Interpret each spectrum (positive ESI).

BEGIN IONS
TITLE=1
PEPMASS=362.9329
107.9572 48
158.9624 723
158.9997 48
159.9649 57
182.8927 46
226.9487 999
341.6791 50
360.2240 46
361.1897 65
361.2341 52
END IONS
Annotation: Likely inorganic or metal-containing ion. Observed at 11.1 min.

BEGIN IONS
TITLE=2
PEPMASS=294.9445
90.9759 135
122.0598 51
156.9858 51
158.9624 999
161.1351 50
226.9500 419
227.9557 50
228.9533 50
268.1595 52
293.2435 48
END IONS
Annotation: Likely inorganic or metal-containing ion. Observed at 11.9 min.

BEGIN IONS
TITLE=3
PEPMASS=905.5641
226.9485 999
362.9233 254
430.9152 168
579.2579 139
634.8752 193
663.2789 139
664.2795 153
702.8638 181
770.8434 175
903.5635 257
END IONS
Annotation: Ion formula probably C55H75N4O7+. What was isolated is the M+2 isotope of that ion. Observed at 12.0 min.

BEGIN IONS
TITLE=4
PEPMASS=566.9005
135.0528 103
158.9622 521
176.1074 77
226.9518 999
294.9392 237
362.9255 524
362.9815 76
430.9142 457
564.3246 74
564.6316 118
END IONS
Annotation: Likely inorganic or metal-containing ion. Observed at 12.0 min.

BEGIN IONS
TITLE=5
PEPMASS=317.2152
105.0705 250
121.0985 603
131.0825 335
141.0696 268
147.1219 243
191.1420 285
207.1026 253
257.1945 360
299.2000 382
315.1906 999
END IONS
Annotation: Ion formula probably C20H29O3+. This scan alone may not settle the call. Some main peaks are unassigned, so the spectrum may be mixed. Observed at 5.0 min.

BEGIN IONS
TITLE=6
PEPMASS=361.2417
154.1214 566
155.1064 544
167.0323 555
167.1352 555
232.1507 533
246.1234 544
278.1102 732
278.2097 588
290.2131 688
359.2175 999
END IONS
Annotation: Ion formula probably C22H33O4+. This scan alone may not settle the call. Observed at 6.3 min.

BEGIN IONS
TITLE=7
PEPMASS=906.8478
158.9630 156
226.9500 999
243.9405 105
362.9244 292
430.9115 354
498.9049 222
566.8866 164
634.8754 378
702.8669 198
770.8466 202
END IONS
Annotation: Ion formula probably C57H112NO6+. This scan alone may not settle the call. Some main peaks are unassigned, so the spectrum may be mixed. Observed at 12.3 min.

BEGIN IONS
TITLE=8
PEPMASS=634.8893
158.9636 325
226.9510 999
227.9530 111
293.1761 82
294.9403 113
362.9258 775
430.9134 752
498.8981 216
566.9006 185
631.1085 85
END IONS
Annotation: Likely inorganic or metal-containing ion. Observed at 12.2 min.

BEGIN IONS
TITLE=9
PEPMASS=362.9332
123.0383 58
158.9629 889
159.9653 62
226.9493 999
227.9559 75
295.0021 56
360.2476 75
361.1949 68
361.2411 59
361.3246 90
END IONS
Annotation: Likely inorganic or metal-containing ion. Observed at 11.6 min.

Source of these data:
Sample origin: Cyanobacteria
Acquired on: maXis
Preparation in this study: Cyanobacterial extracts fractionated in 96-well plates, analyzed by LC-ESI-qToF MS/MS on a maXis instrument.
Sample metadata: method: LC-ESI-qToF MS/MS, maXis
Dataset: Cyanobacteria
Repository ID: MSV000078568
